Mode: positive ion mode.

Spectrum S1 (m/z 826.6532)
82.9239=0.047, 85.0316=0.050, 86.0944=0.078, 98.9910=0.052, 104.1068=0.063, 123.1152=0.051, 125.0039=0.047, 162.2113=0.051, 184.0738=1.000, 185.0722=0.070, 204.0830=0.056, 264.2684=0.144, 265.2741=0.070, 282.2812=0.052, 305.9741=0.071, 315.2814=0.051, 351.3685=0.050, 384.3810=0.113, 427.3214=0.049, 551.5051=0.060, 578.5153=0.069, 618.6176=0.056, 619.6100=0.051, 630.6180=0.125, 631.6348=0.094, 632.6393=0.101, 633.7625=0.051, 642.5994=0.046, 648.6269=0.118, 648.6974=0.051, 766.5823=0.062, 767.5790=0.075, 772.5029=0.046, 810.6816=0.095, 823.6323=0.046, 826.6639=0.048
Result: Tentative composition C47H90N2O7P+. What was isolated is the M+1 isotope of that ion. Retention 8.8 min.

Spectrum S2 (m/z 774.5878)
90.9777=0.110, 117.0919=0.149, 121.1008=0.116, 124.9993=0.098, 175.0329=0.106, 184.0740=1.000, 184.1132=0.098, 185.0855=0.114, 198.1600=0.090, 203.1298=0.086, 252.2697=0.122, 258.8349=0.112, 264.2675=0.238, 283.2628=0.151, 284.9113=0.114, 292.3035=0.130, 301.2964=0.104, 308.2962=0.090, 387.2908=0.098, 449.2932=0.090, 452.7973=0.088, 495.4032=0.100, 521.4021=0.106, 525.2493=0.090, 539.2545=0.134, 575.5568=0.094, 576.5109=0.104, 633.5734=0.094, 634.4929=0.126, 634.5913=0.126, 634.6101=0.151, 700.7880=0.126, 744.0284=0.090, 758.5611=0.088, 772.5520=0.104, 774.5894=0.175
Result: Fragments with one fitting formula: 121.1008 C9H13+, 117.0919 C6H13O2+. No formula scored well. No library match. Retention 8.0 min.

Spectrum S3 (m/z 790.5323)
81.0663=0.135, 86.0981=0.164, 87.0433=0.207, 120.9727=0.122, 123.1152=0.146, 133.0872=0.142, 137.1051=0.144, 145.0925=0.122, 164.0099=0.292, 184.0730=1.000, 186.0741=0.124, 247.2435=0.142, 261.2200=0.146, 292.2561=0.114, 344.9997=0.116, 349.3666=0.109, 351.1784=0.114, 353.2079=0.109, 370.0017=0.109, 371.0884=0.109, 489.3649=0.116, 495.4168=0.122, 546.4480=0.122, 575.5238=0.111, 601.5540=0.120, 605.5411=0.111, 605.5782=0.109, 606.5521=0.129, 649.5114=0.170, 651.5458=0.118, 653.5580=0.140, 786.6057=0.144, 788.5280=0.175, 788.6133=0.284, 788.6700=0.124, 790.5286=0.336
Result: Tentative composition C45H77NO8P+. A better scan would help confirm this. Retention 12.4 min.
Assigned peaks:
  m/z 790.5286 C45H77NO8P+ precursor
  m/z 601.5540 C40H73O3+
  m/z 546.4480 C34H60NO4+
  m/z 261.2200 C18H29O+
  m/z 186.0741 C8H12NO4+
  m/z 164.0099 C4H7NO4P+
  m/z 123.1152 C9H15+
  m/z 87.0433 C4H7O2+

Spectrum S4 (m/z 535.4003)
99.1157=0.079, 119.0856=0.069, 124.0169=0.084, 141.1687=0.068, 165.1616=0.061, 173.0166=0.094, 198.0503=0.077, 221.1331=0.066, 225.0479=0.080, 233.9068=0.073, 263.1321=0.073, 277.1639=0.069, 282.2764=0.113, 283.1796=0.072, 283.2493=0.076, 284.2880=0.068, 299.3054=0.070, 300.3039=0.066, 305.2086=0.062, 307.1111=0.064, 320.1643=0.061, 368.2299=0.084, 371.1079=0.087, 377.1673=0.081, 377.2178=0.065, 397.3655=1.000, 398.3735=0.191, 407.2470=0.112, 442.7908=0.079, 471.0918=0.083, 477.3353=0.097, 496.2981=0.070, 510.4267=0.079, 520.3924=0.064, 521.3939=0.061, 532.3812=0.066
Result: Fragments with one fitting formula: 119.0856 C9H11+, 99.1157 C7H15+. No formula scored well. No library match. Retention 8.8 min.

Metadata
Study organism: Homo sapiens
Acquired on: maXis
Preparation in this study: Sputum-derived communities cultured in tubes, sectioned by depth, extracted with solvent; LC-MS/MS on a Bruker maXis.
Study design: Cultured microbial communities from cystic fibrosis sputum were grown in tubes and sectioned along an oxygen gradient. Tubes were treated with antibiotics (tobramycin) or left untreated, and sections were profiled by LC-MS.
This injection: material: sputum culture section; treatment: tobramycin
Study: 3D WinCF Tubes
